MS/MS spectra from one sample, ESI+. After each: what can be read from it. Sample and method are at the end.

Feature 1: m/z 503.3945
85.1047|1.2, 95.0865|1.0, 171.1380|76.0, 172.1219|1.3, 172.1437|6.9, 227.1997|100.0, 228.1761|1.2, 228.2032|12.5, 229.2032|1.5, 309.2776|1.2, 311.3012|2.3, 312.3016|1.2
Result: [M+H]+ of C28H54O7; a weak lead is CCCCCCCCCCCC(=O)OCCOCCOCCOCCOC(=O)CCCCCCC or something close to it. Retention 6.9 min.
Chance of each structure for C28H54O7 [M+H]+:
CCCCCCCCCCCC(=O)OCCOCCOCCOCCOC(=O)CCCCCCC, p=0.67
none of these, p=0.33
Peak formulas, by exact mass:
m/z 171.1380 C10H19O2+
m/z 227.1997 C14H27O2+

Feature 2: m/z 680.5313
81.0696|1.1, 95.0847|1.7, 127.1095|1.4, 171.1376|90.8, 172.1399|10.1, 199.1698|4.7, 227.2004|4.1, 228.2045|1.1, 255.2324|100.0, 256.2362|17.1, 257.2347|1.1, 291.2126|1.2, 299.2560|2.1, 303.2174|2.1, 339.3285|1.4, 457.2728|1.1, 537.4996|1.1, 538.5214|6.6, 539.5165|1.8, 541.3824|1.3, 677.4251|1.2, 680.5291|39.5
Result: Ion C36H74NO10+, likely [M+NH4]+ of C36H70O10; structure open. Retention 7.0 min.

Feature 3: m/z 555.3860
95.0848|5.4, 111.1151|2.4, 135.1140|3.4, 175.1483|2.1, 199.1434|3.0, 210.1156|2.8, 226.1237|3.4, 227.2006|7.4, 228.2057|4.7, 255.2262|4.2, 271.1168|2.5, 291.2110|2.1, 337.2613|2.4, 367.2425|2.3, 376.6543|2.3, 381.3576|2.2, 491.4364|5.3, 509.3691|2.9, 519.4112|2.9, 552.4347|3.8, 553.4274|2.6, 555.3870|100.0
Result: By mass alone: 95.0848 C7H11+. Formula: undetermined. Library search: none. Retention 7.0 min.

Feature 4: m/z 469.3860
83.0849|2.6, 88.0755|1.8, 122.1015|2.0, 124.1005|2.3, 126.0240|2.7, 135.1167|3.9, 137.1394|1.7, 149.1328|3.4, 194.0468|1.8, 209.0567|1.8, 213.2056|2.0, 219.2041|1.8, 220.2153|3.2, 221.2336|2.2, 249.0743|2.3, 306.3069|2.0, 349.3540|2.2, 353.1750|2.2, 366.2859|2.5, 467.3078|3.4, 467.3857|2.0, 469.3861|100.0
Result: Tentative composition C26H54NaO5+. Another ion of the same compound would help confirm this. Retention 7.1 min.

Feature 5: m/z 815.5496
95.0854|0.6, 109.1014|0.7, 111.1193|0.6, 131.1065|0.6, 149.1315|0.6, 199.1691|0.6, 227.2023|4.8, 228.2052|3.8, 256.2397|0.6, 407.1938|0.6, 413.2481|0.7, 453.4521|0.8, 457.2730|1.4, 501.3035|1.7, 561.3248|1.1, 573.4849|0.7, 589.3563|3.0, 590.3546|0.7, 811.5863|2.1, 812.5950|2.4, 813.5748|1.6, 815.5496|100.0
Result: By mass alone: 149.1315 C11H17+, 131.1065 C7H15O2+, 109.1014 C8H13+, 95.0854 C7H11+. Formula: undetermined. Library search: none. Retention 7.1 min.

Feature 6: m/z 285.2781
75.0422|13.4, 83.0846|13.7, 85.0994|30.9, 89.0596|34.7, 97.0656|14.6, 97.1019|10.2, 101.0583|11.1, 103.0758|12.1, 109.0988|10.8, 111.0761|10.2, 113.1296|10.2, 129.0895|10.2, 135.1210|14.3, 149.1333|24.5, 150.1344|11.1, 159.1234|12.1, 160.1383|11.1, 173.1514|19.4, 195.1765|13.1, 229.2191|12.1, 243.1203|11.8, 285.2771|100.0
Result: Ion formula C18H37O2+; adduct and structure open. Retention 7.2 min.

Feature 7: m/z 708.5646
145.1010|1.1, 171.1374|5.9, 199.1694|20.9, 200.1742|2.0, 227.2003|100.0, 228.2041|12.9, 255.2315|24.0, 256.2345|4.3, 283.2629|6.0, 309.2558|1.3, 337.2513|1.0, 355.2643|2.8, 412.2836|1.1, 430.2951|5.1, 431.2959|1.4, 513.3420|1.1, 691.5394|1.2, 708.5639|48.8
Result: [M+NH4]+ of C38H74O10; a weak lead is CCCCCCCCCCCC(=O)OCCOCCOCCOCCOCCOCCOCCOC(=O)CCCCCCCCCCC or something close to it. Retention 7.5 min.
Chance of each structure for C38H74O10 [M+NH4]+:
CCCCCCCCCCCC(=O)OCCOCCOCCOCCOCCOCCOCCOC(=O)CCCCCCCCCCC, p=0.66
none of these, p=0.34
Peak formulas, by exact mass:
m/z 171.1374 C10H19O2+
m/z 199.1694 C12H23O2+
m/z 227.2003 C14H27O2+
m/z 255.2315 C16H31O2+
m/z 283.2629 C18H35O2+
m/z 708.5639 C38H78NO10+ (precursor)

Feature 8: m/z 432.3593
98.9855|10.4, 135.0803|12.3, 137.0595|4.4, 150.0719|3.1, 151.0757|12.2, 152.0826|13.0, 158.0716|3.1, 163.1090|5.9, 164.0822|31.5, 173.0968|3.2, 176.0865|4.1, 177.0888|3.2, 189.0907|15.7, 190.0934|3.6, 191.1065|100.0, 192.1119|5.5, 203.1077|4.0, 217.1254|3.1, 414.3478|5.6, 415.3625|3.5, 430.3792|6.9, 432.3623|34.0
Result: By mass alone: 151.0757 C9H11O2+, 135.0803 C9H11O+. Tentative formulas, best first: C24H51NO3P+, score 0.33; C26H46N3O2+, score 0.08. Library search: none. Retention 7.5 min.

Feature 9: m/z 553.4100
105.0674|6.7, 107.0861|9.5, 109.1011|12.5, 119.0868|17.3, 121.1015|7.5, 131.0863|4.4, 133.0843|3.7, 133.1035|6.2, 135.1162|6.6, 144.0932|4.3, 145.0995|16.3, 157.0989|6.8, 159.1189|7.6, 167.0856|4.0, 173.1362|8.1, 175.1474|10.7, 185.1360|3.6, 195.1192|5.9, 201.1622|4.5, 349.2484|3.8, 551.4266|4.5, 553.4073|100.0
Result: By mass alone: 167.0856 C13H11+, 135.1162 C10H15+, 121.1015 C9H13+, 109.1011 C8H13+. Formula: undetermined. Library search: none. Retention 7.5 min.

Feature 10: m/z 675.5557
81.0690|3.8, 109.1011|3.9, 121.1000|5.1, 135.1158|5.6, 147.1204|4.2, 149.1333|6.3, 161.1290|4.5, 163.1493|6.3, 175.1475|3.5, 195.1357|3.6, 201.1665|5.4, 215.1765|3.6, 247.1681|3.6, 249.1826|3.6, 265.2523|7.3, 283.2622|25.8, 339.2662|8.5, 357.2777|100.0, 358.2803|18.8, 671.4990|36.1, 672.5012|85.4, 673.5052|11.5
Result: Ion C42H75O6+, likely [M+H]+ of C42H74O6; structure open. Some main peaks are unassigned, so the spectrum may be mixed. Retention 7.6 min.

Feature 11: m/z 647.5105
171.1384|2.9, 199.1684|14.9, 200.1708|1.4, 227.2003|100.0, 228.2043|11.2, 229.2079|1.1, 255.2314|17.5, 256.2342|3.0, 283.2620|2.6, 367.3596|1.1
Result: Tentative composition C36H71O9+. Another ion of the same compound would help confirm this. Retention 7.6 min.
Peak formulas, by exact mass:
m/z 199.1684 C12H23O2+
m/z 227.2003 C14H27O2+
m/z 255.2314 C16H31O2+

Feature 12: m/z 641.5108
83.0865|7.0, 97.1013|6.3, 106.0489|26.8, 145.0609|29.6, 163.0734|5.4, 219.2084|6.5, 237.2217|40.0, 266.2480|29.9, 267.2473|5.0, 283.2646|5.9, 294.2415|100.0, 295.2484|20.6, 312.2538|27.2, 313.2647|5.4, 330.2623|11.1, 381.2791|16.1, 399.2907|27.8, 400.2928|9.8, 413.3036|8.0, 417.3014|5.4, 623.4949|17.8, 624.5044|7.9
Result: Ion C36H69N2O7+, likely [M+H]+ of C36H68N2O7; structure open. Retention 7.7 min.
Chance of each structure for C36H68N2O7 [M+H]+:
Topostin D (D640), CCCCCCCCCCCCCC(CC(=O)NCC(=O)NC(CO)C(=O)O)OC(=O)CCCCCCCCCCCC(C)C, p=0.21
CC(C)CCCCCCCCCCCC(=O)OC(CCCCCCCCCCC(C)C)CC(=O)NCC(=O)NC(CO)C(=O)O, p=0.20
NAGlySer 15:0/16:0, CCCCCCCCCCCCCCC(=O)OC(CCCCCCCC)CCCCCCC(=O)NCC(=O)NC(CO)C(=O)O, p=0.13
none of these, p=0.46
Peak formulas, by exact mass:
m/z 97.1013 C7H13+
m/z 106.0489 C3H8NO3+
m/z 145.0609 C5H9N2O3+
m/z 237.2217 C16H29O+
m/z 266.2480 C17H32NO+
m/z 294.2415 C18H32NO2+
m/z 312.2538 C18H34NO3+
m/z 330.2623 C18H36NO4+

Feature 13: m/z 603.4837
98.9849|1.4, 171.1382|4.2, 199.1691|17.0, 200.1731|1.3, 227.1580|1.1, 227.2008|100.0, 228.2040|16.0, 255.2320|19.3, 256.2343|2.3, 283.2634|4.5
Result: Tentative composition C34H67O8+. Another ion of the same compound would help confirm this. Retention 7.8 min.
Peak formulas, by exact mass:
m/z 171.1382 C10H19O2+
m/z 199.1691 C12H23O2+
m/z 227.2008 C14H27O2+
m/z 255.2320 C16H31O2+
m/z 283.2634 C18H35O2+

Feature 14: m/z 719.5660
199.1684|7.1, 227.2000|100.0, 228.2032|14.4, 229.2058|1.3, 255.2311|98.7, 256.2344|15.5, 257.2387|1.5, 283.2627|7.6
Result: Tentative composition C40H79O10+. Another ion of the same compound would help confirm this. Retention 8.0 min.
Peak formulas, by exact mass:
m/z 199.1684 C12H23O2+
m/z 227.2000 C14H27O2+
m/z 255.2311 C16H31O2+
m/z 283.2627 C18H35O2+

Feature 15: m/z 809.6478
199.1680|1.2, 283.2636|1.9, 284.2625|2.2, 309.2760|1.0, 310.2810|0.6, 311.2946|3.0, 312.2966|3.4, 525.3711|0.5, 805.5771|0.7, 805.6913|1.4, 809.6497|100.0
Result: Tentative composition C46H90NaO9+. Another ion of the same compound would help confirm this. Retention 8.0 min.

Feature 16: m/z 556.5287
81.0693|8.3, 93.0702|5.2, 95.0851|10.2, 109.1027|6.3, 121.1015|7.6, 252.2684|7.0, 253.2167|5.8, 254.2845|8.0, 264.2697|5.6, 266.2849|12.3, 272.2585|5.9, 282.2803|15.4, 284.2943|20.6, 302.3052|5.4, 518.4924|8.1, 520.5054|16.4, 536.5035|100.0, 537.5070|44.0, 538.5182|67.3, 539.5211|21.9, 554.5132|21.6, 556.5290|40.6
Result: Ion formula C34H70NO4+; adduct and structure open. Retention 8.1 min.

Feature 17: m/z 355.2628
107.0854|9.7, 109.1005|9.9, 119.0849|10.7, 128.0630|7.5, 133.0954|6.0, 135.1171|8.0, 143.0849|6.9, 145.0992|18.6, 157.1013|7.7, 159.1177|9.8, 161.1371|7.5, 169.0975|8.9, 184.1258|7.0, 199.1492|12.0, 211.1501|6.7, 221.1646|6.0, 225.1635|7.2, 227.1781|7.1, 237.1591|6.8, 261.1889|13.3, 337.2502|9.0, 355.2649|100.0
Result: By mass alone: 157.1013 C12H13+, 143.0849 C11H11+, 135.1171 C10H15+, 119.0849 C9H11+, 109.1005 C8H13+, 107.0854 C8H11+. Formula: undetermined. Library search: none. Retention 8.2 min.

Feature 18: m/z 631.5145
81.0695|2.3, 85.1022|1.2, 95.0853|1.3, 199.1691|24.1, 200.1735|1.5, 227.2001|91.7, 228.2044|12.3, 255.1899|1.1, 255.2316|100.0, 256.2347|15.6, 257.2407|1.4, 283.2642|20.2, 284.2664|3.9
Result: Tentative formulas, best first: C37H67N4O4+, score 0.09. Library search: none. Retention 8.3 min.

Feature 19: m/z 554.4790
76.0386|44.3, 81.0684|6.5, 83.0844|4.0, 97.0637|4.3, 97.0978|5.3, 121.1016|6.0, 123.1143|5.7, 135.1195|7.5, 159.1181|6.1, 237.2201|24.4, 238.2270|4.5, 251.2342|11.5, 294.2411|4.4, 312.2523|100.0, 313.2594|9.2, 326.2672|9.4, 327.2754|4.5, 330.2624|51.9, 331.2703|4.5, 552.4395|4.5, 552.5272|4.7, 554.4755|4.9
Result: [M+H]+ of C33H63NO5; a weak lead is CC(C)CCCCCCCCCCCC(=O)OC(CCCCCCCCCCC(C)C)CC(=O)NCC(=O)O or something close to it. Retention 8.4 min.
Chance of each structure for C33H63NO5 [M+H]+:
Topostin B-553, CCCCCCCCCCCCCC(CC(=O)NCC(=O)O)OC(=O)CCCCCCCCCCCC(C)C, p=0.17
CC(C)CCCCCCCCCCCC(=O)OC(CCCCCCCCCCC(C)C)CC(=O)NCC(=O)O, p=0.14
none of these, p=0.69
Peak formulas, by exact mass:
m/z 76.0386 C2H6NO2+
m/z 83.0844 C6H11+
m/z 97.0637 C6H9O+
m/z 121.1016 C9H13+
m/z 237.2201 C16H29O+
m/z 294.2411 C18H32NO2+
m/z 312.2523 C18H34NO3+
m/z 326.2672 C19H36NO3+
m/z 330.2624 C18H36NO4+
m/z 554.4755 C33H64NO5+ (precursor)

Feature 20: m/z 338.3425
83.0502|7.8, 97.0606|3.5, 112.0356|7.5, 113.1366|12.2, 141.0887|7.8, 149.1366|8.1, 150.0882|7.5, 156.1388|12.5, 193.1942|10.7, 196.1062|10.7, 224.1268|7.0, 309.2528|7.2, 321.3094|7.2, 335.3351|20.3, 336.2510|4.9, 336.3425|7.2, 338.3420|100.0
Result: Tentative composition C22H44NO+. This scan alone may not settle the call. Retention 8.4 min.

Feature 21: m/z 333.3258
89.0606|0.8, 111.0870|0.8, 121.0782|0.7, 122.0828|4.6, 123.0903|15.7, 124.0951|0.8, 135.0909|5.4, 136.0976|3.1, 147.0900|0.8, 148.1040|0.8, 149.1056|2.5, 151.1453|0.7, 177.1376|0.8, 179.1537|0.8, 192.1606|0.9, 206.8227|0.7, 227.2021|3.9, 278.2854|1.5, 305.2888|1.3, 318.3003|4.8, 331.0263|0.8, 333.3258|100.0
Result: Tentative composition C22H41N2+. This scan alone may not settle the call. Retention 8.5 min.

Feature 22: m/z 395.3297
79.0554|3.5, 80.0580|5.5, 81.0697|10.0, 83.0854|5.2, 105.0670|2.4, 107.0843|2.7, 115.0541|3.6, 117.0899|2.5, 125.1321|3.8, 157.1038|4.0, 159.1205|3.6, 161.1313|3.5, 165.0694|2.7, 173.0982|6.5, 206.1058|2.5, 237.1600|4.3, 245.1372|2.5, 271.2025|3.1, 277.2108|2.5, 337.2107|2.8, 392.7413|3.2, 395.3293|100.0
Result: Tentative composition C28H43O+. Another ion of the same compound would help confirm this. Retention 8.5 min.

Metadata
Organism or sample type: Homo sapiens
Mass spectrometer: maXis
Extract: 90% ethanol-water
Material: feces (swab extract)
Study: AMG Veg 500 09222016
Keywords: fecal, American Gut, plant eaters
